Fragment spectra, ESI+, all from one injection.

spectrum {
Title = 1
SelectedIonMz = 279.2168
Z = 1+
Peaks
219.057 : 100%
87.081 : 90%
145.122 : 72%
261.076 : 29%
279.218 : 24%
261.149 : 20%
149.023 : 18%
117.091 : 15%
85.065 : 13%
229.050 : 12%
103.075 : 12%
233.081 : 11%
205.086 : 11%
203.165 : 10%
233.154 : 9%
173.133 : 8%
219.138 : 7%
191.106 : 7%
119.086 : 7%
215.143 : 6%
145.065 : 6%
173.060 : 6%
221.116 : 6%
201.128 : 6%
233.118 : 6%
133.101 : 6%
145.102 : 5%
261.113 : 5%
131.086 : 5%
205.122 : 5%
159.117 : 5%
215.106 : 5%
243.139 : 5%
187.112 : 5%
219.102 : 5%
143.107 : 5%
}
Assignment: Likely formula C14H30O5 ([M+H]+, ion C14H31O5+). Likely class: Organooxygen compounds. Estimated probability 0.89. RT = 6.8 min.
Fragment ions: 85.065 = C5H9O+; 87.081 = C5H11O+; 103.075 = C5H11O2+; 117.091 = C6H13O2+; 119.086 = C9H11+; 131.086 = C10H11+; 133.101 = C10H13+; 143.107 = C8H15O2+; 145.102 = C11H13+; 145.122 = C8H17O2+; 203.165 = C11H23O3+ loss of C3H8O2; 279.218 = C14H31O5+ precursor
Candidates for C14H30O5 [M+H]+, with the chance of each: CCOCC(C)OCC(C)OCC(C)OCC(C)O: 37%; 2-[2-[2-(2-ethoxypropoxy)propoxy]propoxy]propan-1-ol, CCOC(C)COC(C)COC(C)COC(C)CO: 11%; not listed: 52%

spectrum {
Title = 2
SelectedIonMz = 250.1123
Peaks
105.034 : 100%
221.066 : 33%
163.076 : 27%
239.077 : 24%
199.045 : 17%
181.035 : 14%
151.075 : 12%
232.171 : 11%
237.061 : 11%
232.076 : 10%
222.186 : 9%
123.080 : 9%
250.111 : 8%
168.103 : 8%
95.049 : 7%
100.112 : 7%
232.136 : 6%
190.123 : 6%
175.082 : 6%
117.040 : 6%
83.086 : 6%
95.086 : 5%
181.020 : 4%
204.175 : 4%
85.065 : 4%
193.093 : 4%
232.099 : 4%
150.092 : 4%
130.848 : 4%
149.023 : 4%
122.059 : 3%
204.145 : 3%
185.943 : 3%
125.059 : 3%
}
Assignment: Small ions: 100.112 C6H14N+, 95.086 C7H11+, 83.086 C6H11+. RT = 7.6 min

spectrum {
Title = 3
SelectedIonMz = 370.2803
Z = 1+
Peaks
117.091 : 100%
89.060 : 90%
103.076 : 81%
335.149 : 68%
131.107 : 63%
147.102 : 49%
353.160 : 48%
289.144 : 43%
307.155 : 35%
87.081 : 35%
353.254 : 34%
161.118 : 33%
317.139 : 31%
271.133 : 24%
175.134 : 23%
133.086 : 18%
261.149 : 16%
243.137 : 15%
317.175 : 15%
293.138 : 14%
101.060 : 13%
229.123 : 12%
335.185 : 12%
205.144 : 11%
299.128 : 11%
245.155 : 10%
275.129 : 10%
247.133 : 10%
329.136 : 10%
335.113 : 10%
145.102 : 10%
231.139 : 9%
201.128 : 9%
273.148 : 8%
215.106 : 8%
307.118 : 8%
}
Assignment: Likely formula C17H36O7 ([M+NH4]+, ion C17H40NO7+). Estimated probability 0.90. RT = 6.0 min.
Fragment ions: 87.081 = C5H11O+; 89.060 = C4H9O2+; 101.060 = C5H9O2+; 103.076 = C5H11O2+; 117.091 = C6H13O2+; 131.107 = C7H15O2+; 133.086 = C6H13O3+; 145.102 = C11H13+; 147.102 = C7H15O3+; 161.118 = C8H17O3+; 175.134 = C9H19O3+; 201.128 = C14H17O+; 353.254 = C17H37O7+ loss of NH3

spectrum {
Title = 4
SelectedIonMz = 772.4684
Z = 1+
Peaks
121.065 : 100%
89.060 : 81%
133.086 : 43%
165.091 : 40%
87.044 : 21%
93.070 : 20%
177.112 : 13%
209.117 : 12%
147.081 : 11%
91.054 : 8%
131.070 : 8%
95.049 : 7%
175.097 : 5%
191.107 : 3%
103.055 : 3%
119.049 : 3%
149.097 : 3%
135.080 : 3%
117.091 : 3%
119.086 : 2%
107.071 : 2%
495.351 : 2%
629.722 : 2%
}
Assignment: Likely OCCOCCOCCOCCOCCOCCOCCOCCOCCOCCOCCOCCOCCOCCOCCOc1ccccc1 (C36H66O16, [M+NH4]+). Estimated probability 0.72. RT = 7.4 min.
Fragment ions: 87.044 = C4H7O2+; 89.060 = C4H9O2+ from *CCOCCO; 91.054 = C7H7+; 93.070 = C7H9+; 95.049 = C6H7O+ from *Oc1ccccc1; 121.065 = C8H9O+ from *CCOc1ccccc1; 131.070 = C6H11O3+; 133.086 = C6H13O3+ from *CCOCCOCCO; 147.081 = C10H11O+; 165.091 = C10H13O2+ from *CCOCCOc1ccccc1; 175.097 = C8H15O4+; 177.112 = C8H17O4+ from *CCOCCOCCOCCO; 209.117 = C12H17O3+ from *CCOCCOCCOc1ccccc1
Candidates for C36H66O16 [M+NH4]+, with the chance of each: OCCOCCOCCOCCOCCOCCOCCOCCOCCOCCOCCOCCOCCOCCOCCOc1ccccc1: 72%; not listed: 28%

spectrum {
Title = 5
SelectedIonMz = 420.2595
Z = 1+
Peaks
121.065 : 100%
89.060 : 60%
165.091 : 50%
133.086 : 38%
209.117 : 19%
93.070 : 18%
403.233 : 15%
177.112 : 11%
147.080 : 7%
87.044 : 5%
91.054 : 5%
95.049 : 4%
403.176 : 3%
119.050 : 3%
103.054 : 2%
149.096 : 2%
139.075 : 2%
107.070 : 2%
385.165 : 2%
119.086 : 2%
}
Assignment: Tentatively OCCOCCOCCOCCOCCOCCOCCOc1ccccc1 (C20H34O8, [M+NH4]+). Likely class: Phenol ethers. Estimated probability 0.57. RT = 6.7 min.
Fragment ions: 87.044 = C4H7O2+; 89.060 = C4H9O2+; 91.054 = C7H7+; 93.070 = C7H9+; 95.049 = C6H7O+; 121.065 = C8H9O+; 133.086 = C6H13O3+; 147.080 = C10H11O+; 165.091 = C10H13O2+; 177.112 = C8H17O4+; 209.117 = C12H17O3+; 403.233 = C20H35O8+ loss of NH3
Candidates for C20H34O8 [M+NH4]+, with the chance of each: OCCOCCOCCOCCOCCOCCOCCOc1ccccc1: 57%; not listed: 43%

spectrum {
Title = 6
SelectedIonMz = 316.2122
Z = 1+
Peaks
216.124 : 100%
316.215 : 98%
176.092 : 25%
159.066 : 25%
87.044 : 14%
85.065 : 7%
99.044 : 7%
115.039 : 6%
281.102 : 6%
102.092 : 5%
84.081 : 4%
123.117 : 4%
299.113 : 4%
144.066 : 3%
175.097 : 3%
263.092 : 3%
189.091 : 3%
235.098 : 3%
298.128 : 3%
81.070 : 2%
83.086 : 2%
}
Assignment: Tentative formulas, best first: C16H30NO5+ (80% of fragment height). If right, neutral C16H29NO5, [M+H]+. Under C16H30NO5+: fragment formulas: 216.124 C10H18NO4+, 176.092 C7H14NO4+, 159.066 C7H11O4+, 123.117 C9H15+, 115.039 C5H7O3+, 102.092 C5H12NO+, 99.044 C5H7O2+, 87.044 C4H7O2+, 85.065 C5H9O+, 84.081 C5H10N+. RT = 2.9 min

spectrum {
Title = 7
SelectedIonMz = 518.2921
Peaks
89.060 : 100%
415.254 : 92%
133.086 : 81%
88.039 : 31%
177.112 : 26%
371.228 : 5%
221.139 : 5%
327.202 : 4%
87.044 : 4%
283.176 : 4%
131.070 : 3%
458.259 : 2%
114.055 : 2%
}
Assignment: Small ions: 133.086 C6H13O3+, 89.060 C4H9O2+, 88.039 C3H6NO2+. RT = 4.3 min

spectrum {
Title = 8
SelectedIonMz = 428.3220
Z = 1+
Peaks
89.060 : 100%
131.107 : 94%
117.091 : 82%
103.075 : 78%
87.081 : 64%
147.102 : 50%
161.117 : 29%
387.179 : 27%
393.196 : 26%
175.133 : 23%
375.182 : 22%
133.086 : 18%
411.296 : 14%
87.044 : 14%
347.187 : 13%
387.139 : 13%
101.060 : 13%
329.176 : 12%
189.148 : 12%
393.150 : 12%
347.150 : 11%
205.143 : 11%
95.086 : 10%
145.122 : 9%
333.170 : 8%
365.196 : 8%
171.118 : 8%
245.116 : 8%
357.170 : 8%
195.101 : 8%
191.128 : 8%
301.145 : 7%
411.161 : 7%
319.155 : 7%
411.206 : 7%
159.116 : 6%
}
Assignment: Likely formula C20H42O8 ([M+NH4]+, ion C20H46NO8+). Estimated probability 0.89. RT = 6.9 min.
Fragment ions: 87.044 = C4H7O2+; 87.081 = C5H11O+; 89.060 = C4H9O2+; 95.086 = C7H11+; 101.060 = C5H9O2+; 103.075 = C5H11O2+; 117.091 = C6H13O2+; 131.107 = C7H15O2+; 133.086 = C6H13O3+; 145.122 = C8H17O2+; 147.102 = C7H15O3+; 159.116 = C12H15+; 161.117 = C8H17O3+; 171.118 = C13H15+; 175.133 = C9H19O3+; 189.148 = C10H21O3+; 191.128 = C9H19O4+; 195.101 = C11H15O3+; 205.143 = C10H21O4+; 411.296 = C20H43O8+ loss of NH3

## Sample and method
Source given for the study: environmental samples
Acquired on: Q Exactive
Study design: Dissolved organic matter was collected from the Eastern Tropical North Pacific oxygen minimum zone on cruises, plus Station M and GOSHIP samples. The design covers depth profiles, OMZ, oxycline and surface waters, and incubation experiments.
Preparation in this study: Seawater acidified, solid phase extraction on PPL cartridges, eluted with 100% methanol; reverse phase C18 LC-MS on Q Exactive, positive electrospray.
Extract: solid phase extraction (PPL), methanol
Material: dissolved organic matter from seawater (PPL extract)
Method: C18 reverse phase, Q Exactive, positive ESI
Dataset: Lab ETNP 2017 and 2018
MassIVE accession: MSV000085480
